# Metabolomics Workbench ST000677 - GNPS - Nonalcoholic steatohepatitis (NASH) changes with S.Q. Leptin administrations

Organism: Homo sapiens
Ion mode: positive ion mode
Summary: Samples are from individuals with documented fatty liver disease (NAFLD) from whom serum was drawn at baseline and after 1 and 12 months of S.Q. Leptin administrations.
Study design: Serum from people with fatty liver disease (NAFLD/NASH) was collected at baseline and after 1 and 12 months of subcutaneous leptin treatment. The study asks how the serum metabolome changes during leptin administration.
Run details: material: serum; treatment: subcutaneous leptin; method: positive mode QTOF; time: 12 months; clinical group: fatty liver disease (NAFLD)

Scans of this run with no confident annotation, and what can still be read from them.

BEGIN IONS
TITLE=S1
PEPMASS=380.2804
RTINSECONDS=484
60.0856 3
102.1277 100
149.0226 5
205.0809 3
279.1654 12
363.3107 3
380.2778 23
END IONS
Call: Low-mass fragments fit 102.1277 C6H16N+. Candidate ion formulas, none certain: C22H38NO4+ (score 0.31, explains 58%).

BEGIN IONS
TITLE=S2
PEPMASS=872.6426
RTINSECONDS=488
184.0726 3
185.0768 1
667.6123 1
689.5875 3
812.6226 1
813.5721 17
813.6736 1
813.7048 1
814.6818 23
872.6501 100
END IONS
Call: Ion formula C50H92NNaO7P+; adduct and structure open.
Fragment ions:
  872.6501 = C50H92NNaO7P+ precursor
  813.5721 = C47H83NaO7P+ loss of C3H9N

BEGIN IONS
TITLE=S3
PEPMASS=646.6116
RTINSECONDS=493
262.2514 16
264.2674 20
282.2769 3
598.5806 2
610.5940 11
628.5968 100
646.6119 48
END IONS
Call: Ion formula C42H80NO3+; adduct and structure open.

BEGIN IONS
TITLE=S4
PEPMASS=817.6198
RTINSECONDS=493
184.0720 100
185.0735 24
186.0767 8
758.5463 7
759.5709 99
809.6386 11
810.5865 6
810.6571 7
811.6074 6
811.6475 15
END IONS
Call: C48H86N2O6P+; most likely C48H85N2O6P as [M+H]+. No structure assigned.
Fragment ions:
  759.5709 = C46H80O6P+ loss of C2H6N2
  758.5463 = C45H77NO6P+ loss of C3H9N
  184.0720 = C5H15NO4P+

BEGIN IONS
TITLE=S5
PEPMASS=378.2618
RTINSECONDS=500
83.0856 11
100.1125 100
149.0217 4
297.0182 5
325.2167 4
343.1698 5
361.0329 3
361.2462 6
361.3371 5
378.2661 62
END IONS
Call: C22H36NO4+; most likely C22H35NO4 as [M+H]+. No structure assigned. Likely class: Benzene and substituted derivatives. A better scan would help confirm this.
Fragment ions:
  378.2661 = C22H36NO4+ precursor
  100.1125 = C6H14N+
  83.0856 = C6H11+
Chance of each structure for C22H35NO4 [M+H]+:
  CCCCCCCCOC(=O)c1ccccc1C(=O)OCCN(CC)CC, p=0.12
  other, p=0.88

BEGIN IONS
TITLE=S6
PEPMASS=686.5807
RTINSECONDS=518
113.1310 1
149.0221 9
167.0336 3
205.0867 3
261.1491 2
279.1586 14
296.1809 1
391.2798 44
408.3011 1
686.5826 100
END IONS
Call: Tentative composition C42H81KNO3+. Another ion of the same compound would help confirm this.

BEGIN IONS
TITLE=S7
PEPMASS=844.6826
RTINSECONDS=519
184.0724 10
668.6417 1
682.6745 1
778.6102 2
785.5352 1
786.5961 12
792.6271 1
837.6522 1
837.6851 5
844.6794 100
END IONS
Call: C48H95NO8P+; most likely C48H94NO8P as [M+H]+. No structure assigned.
Fragment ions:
  844.6794 = C48H95NO8P+ precursor
  792.6271 = C47H87NO6P+ loss of CH8O2
  786.5961 = C44H85NO8P+ loss of C4H10
  778.6102 = C46H85NO6P+ loss of C2H10O2
  184.0724 = C5H15NO4P+

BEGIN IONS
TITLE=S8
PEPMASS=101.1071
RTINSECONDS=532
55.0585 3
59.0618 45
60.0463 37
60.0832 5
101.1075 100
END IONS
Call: C5H13N2+; most likely C5H12N2 as [M+H]+. No structure assigned.

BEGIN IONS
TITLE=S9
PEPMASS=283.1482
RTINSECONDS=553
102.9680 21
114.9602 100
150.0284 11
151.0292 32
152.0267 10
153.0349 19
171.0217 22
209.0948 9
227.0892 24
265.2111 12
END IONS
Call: C12H28O3PS+; most likely C12H27O3PS as [M+H]+. No structure assigned.

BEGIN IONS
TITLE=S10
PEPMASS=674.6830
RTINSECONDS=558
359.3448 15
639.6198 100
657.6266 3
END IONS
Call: Likely inorganic or metal-containing ion.

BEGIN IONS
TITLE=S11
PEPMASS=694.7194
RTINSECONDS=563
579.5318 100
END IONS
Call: Likely inorganic or metal-containing ion.

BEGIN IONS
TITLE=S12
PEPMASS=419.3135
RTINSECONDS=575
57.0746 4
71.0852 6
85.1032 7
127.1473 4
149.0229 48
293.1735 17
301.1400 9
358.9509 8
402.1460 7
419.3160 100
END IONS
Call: [M+H]+ of C26H42O4; a weak lead is Diisononyl phthalate, CC(C)CCCCCCOC(=O)c1ccccc1C(=O)OCCCCCCC(C)C or something close to it.
Fragment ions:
  419.3160 = C26H43O4+ precursor
  293.1735 = C17H25O4+ loss of C9H18
  149.0229 = C8H5O3+
  127.1473 = C9H19+
  71.0852 = C5H11+
Chance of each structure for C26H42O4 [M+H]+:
  Diisononyl phthalate, CC(C)CCCCCCOC(=O)c1ccccc1C(=O)OCCCCCCC(C)C, p=0.65
  other, p=0.35

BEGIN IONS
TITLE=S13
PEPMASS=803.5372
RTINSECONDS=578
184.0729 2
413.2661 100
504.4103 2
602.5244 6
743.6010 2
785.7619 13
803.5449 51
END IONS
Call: Tentative composition C48H76NaO8+. Likely class: Benzene and substituted derivatives.

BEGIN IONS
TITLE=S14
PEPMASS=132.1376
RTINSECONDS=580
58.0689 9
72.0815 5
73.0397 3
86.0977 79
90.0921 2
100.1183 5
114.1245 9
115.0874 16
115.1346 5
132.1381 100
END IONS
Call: Low-mass fragments fit 72.0815 C4H10N+.

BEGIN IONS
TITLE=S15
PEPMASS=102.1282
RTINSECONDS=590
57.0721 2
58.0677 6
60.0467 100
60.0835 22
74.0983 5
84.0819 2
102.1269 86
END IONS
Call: Tentative composition C6H16N+. Much of the strong signal is not assigned to this ion.

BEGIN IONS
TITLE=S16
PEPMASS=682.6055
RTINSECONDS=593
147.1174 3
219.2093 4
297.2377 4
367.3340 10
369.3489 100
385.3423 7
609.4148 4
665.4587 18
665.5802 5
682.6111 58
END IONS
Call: Candidate ion formulas, none certain: C40H80N3O5+ (score 0.33, explains 64%).

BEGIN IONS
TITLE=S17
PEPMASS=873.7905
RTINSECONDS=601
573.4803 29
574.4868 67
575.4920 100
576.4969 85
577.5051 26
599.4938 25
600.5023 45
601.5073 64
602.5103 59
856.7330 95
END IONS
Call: Tentative composition C56H105O6+. Another ion of the same compound would help confirm this.

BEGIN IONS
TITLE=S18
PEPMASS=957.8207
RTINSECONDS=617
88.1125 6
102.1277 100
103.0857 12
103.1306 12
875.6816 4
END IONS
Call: Low-mass fragments fit 103.0857 C4H11N2O+, 102.1277 C6H16N+, 88.1125 C5H14N+.

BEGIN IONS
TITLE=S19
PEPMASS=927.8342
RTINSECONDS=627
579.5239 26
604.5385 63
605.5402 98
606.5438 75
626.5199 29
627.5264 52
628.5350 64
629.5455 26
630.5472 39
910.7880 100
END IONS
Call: Ion formula C60H111O6+; adduct and structure open.

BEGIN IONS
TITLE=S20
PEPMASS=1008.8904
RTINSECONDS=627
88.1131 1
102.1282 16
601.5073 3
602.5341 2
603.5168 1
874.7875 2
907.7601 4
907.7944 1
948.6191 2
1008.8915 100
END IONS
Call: Low-mass fragments fit 102.1282 C6H16N+, 88.1131 C5H14N+.

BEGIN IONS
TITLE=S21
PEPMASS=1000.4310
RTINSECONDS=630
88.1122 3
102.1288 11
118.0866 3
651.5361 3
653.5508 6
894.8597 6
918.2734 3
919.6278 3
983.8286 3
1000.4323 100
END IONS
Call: Low-mass fragments fit 118.0866 C5H12NO2+, 88.1122 C5H14N+.

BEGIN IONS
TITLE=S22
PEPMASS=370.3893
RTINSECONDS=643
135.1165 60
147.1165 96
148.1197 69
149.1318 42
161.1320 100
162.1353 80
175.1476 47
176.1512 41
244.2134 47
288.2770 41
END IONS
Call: Low-mass fragments fit 161.1320 C12H17+, 149.1318 C11H17+, 147.1165 C11H15+, 135.1165 C10H15+.

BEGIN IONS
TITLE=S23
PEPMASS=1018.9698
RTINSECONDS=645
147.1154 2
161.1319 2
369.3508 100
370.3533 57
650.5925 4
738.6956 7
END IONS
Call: Tentative composition C65H128NO6+.
Fragment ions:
  738.6956 = C46H92NO5+
  369.3508 = C27H45+

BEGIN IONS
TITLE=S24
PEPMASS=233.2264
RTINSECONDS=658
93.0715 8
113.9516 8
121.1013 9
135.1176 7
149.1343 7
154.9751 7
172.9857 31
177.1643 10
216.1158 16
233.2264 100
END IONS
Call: Tentative composition C17H29+. The call may need more than this one scan.
